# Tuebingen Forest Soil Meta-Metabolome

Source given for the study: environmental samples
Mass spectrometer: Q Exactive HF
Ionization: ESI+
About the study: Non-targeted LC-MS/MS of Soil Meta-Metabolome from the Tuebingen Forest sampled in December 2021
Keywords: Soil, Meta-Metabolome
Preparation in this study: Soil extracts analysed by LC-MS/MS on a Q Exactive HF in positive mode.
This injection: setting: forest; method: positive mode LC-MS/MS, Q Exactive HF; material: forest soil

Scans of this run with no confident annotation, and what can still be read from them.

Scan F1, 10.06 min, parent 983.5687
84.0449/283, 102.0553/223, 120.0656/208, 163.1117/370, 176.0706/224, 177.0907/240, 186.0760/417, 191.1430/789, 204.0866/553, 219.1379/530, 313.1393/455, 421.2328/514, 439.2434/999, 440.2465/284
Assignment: By mass alone: 163.1117 C11H15O+, 120.0656 C4H10NO3+, 102.0553 C4H8NO2+, 84.0449 C4H6NO+.

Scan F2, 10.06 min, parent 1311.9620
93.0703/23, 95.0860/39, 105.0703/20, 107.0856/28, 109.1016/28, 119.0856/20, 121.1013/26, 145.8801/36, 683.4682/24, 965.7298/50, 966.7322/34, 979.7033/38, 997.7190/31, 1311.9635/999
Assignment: By mass alone: 119.0856 C9H11+, 109.1016 C8H13+, 107.0856 C8H11+, 105.0703 C8H9+, 95.0860 C7H11+, 93.0703 C7H9+.

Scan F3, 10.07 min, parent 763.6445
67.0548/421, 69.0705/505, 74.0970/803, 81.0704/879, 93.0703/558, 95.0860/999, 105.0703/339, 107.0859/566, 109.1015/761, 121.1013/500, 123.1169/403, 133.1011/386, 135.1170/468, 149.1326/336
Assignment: By mass alone: 149.1326 C11H17+, 109.1015 C8H13+, 107.0859 C8H11+, 105.0703 C8H9+, 95.0860 C7H11+, 93.0703 C7H9+, 81.0704 C6H9+.

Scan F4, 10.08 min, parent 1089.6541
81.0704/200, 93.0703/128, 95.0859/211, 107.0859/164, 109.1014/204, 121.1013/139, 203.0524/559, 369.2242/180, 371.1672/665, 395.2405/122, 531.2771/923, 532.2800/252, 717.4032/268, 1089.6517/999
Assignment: By mass alone: 109.1014 C8H13+, 107.0859 C8H11+, 95.0859 C7H11+, 93.0703 C7H9+, 81.0704 C6H9+.

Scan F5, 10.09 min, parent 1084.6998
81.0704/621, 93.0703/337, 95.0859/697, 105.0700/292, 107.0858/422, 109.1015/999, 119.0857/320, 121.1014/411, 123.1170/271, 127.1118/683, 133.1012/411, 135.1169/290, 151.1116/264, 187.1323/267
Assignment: By mass alone: 151.1116 C10H15O+, 127.1118 C8H15O+, 119.0857 C9H11+, 109.1015 C8H13+, 107.0858 C8H11+, 105.0700 C8H9+, 95.0859 C7H11+, 93.0703 C7H9+, 81.0704 C6H9+.

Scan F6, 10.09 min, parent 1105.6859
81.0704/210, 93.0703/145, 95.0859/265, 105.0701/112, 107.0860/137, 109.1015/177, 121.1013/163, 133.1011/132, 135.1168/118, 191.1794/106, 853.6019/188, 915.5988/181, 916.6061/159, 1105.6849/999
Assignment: By mass alone: 109.1015 C8H13+, 107.0860 C8H11+, 105.0701 C8H9+, 95.0859 C7H11+, 93.0703 C7H9+, 81.0704 C6H9+.

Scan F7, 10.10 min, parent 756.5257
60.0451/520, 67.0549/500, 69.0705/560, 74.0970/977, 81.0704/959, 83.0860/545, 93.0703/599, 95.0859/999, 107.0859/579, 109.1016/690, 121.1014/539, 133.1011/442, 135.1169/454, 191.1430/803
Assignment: By mass alone: 109.1016 C8H13+, 107.0859 C8H11+, 95.0859 C7H11+, 93.0703 C7H9+, 83.0860 C6H11+, 81.0704 C6H9+.

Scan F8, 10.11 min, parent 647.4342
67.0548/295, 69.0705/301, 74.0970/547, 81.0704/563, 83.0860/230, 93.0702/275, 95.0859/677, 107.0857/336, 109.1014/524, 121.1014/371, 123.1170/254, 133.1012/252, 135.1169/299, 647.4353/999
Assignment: By mass alone: 109.1014 C8H13+, 107.0857 C8H11+, 95.0859 C7H11+, 93.0702 C7H9+, 83.0860 C6H11+, 81.0704 C6H9+.

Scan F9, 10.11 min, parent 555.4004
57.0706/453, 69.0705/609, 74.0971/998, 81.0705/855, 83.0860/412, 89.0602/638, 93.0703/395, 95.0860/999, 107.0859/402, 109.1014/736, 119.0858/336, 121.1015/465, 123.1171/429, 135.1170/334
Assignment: By mass alone: 119.0858 C9H11+, 109.1014 C8H13+, 107.0859 C8H11+, 95.0860 C7H11+, 93.0703 C7H9+, 89.0602 C4H9O2+, 83.0860 C6H11+.

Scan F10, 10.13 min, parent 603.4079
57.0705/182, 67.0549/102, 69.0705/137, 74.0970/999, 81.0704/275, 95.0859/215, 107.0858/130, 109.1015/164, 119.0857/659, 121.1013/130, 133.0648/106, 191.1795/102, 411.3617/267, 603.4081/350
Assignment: By mass alone: 119.0857 C9H11+, 109.1015 C8H13+, 107.0858 C8H11+, 95.0859 C7H11+, 81.0704 C6H9+.

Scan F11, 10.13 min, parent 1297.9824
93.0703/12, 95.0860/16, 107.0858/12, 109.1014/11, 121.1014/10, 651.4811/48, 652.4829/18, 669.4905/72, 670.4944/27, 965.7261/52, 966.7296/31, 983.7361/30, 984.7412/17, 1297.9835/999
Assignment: By mass alone: 109.1014 C8H13+, 107.0858 C8H11+, 95.0860 C7H11+, 93.0703 C7H9+.

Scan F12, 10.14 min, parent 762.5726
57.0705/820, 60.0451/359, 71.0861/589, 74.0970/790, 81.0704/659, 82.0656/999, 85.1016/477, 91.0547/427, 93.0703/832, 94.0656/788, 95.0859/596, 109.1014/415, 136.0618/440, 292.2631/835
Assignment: By mass alone: 136.0618 C5H6N5+, 109.1014 C8H13+, 95.0859 C7H11+, 94.0656 C6H8N+, 93.0703 C7H9+, 91.0547 C7H7+, 85.1016 C6H13+, 82.0656 C5H8N+, 81.0704 C6H9+.

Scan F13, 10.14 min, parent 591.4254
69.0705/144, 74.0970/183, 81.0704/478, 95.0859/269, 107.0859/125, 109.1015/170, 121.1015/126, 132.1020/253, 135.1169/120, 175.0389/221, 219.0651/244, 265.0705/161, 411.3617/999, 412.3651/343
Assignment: Ion C35H59O7+, likely [M+H]+ of C35H58O7; structure open.
Possible structures for C35H58O7 [M+H]+ (probability): CCC(CCC(C)C1CCC2C3C(=O)C=C4CC(OC5OC(CO)C(O)C(O)C5O)CCC4(C)C3CCC12C)C(C)C (25%); none of these (75%)
Annotated peaks: 69.0705 = C5H9+; 81.0704 = C6H9+; 95.0859 = C7H11+; 107.0859 = C8H11+; 109.1015 = C8H13+; 175.0389 = C10H7O3+; 219.0651 = C12H11O4+; 265.0705 = C13H13O6+; 411.3617 = C29H47O+ (C6H12O6 lost)

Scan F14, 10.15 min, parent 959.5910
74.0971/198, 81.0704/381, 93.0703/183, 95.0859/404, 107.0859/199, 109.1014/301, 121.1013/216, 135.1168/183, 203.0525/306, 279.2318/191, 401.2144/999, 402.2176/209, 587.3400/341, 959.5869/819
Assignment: By mass alone: 109.1014 C8H13+, 107.0859 C8H11+, 95.0859 C7H11+, 93.0703 C7H9+, 81.0704 C6H9+.

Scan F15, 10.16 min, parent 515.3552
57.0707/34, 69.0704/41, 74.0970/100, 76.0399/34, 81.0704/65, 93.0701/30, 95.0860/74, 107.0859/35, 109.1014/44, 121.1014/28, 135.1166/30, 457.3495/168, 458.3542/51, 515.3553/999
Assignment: By mass alone: 109.1014 C8H13+, 107.0859 C8H11+, 95.0860 C7H11+, 93.0701 C7H9+.

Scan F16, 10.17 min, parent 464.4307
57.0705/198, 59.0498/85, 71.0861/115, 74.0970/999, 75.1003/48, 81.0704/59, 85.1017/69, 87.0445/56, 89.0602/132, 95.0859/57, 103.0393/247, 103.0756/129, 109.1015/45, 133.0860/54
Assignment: By mass alone: 103.0756 C5H11O2+, 103.0393 C4H7O3+, 95.0859 C7H11+, 89.0602 C4H9O2+, 87.0445 C4H7O2+, 85.1017 C6H13+, 81.0704 C6H9+.

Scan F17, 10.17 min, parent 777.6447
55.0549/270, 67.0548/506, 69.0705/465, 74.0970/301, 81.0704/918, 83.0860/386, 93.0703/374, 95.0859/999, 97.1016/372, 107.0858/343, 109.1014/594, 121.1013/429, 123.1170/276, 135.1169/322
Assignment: By mass alone: 109.1014 C8H13+, 107.0858 C8H11+, 97.1016 C7H13+, 95.0859 C7H11+, 93.0703 C7H9+, 83.0860 C6H11+, 81.0704 C6H9+.

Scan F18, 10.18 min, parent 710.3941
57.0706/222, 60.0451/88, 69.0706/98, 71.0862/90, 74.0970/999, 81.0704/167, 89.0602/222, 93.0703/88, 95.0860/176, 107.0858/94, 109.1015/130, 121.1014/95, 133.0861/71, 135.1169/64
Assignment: By mass alone: 109.1015 C8H13+, 107.0858 C8H11+, 95.0860 C7H11+, 93.0703 C7H9+, 89.0602 C4H9O2+, 81.0704 C6H9+.

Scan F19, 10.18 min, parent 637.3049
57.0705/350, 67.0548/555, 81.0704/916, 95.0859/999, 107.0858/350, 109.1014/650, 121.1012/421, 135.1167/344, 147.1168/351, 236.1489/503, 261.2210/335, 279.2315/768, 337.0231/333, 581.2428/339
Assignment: Tentatively CC(C)(C)c1ccc(OP2(=O)OCC3(CO2)COP(=O)(Oc2ccc(C(C)(C)C)cc2C(C)(C)C)OC3)c(C(C)(C)C)c1 (C33H50O8P2, [M+H]+). This scan alone may not settle the call.
Possible structures for C33H50O8P2 [M+H]+ (probability): CC(C)(C)c1ccc(OP2(=O)OCC3(CO2)COP(=O)(Oc2ccc(C(C)(C)C)cc2C(C)(C)C)OC3)c(C(C)(C)C)c1 (60%); none of these (40%)
Annotated peaks: 57.0705 = C4H9+; 67.0548 = C5H7+; 81.0704 = C6H9+; 95.0859 = C7H11+; 107.0858 = C8H11+; 109.1014 = C8H13+; 261.2210 = C18H29O+; 279.2315 = C18H31O2+; 337.0231 = C11H15O8P2+; 581.2428 = C29H43O8P2+ (C4H8 lost)

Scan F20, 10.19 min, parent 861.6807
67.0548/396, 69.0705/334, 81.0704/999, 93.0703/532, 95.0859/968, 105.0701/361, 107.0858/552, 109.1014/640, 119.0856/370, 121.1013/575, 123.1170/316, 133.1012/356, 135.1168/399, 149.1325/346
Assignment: By mass alone: 149.1325 C11H17+, 119.0856 C9H11+, 109.1014 C8H13+, 107.0858 C8H11+, 105.0701 C8H9+, 95.0859 C7H11+, 93.0703 C7H9+, 81.0704 C6H9+.

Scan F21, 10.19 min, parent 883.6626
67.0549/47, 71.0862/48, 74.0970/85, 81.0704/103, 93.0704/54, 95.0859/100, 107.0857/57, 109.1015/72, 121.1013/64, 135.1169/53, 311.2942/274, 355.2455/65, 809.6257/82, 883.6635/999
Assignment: By mass alone: 109.1015 C8H13+, 107.0857 C8H11+, 95.0859 C7H11+, 93.0704 C7H9+, 81.0704 C6H9+, 74.0970 C4H12N+.

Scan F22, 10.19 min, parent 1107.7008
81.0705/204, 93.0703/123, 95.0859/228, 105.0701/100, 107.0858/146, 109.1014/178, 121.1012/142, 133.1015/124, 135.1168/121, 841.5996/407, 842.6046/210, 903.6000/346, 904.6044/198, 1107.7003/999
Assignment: By mass alone: 109.1014 C8H13+, 107.0858 C8H11+, 105.0701 C8H9+, 95.0859 C7H11+, 93.0703 C7H9+.

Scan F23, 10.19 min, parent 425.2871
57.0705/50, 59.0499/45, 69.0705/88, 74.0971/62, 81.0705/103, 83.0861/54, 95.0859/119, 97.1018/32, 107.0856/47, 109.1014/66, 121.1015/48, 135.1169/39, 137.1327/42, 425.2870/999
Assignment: [M+Na]+ of C22H42O6, probably Triethylene glycol bis(2-ethylhexanoate), CCCCC(CC)C(=O)OCCOCCOCCOC(=O)C(CC)CCCC. Another ion of the same compound would help confirm this.
Annotated peaks: 57.0705 = C4H9+ from *CCCC; 59.0499 = C3H7O+; 69.0705 = C5H9+; 81.0705 = C6H9+; 83.0861 = C6H11+; 95.0859 = C7H11+; 97.1018 = C7H13+; 107.0856 = C8H11+; 109.1014 = C8H13+; 137.1327 = C10H17+; 425.2870 = precursor

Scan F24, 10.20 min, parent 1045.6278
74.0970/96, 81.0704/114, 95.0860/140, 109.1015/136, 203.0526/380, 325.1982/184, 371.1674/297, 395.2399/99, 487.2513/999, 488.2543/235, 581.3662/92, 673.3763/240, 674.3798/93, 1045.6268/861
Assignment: By mass alone: 109.1015 C8H13+, 95.0860 C7H11+.

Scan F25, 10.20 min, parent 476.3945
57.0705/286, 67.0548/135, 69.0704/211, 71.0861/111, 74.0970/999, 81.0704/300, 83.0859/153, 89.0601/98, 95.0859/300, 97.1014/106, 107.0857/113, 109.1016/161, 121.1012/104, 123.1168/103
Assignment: Tentative composition C26H54NO6+. Another ion of the same compound would help confirm this.
Annotated peaks: 57.0705 = C4H9+; 67.0548 = C5H7+; 69.0704 = C5H9+; 71.0861 = C5H11+; 74.0970 = C4H12N+; 81.0704 = C6H9+; 83.0859 = C6H11+; 95.0859 = C7H11+; 97.1014 = C7H13+; 107.0857 = C8H11+; 109.1016 = C8H13+

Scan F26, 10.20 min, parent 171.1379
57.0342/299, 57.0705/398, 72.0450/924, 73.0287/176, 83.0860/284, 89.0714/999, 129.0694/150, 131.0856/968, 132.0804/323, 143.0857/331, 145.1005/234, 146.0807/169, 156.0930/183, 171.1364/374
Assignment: Tentative composition C10H19O2+. Much of the strong signal is not assigned to this ion.

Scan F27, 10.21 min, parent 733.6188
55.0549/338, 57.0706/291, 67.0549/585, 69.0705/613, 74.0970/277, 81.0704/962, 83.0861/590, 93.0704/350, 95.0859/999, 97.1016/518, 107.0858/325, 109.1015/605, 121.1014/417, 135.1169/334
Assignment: By mass alone: 109.1015 C8H13+, 107.0858 C8H11+, 97.1016 C7H13+, 95.0859 C7H11+, 93.0704 C7H9+, 83.0861 C6H11+.

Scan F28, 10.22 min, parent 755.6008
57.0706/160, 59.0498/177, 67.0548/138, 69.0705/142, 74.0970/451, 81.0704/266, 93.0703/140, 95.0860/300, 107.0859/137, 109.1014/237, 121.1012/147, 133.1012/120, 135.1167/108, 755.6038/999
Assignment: By mass alone: 109.1014 C8H13+, 107.0859 C8H11+, 95.0860 C7H11+, 93.0703 C7H9+, 81.0704 C6H9+.

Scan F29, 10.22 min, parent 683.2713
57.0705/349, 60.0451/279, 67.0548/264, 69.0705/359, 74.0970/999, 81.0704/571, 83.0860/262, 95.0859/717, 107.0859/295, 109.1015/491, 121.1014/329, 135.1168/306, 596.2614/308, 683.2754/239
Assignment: By mass alone: 109.1015 C8H13+, 107.0859 C8H11+, 95.0859 C7H11+, 83.0860 C6H11+, 81.0704 C6H9+.
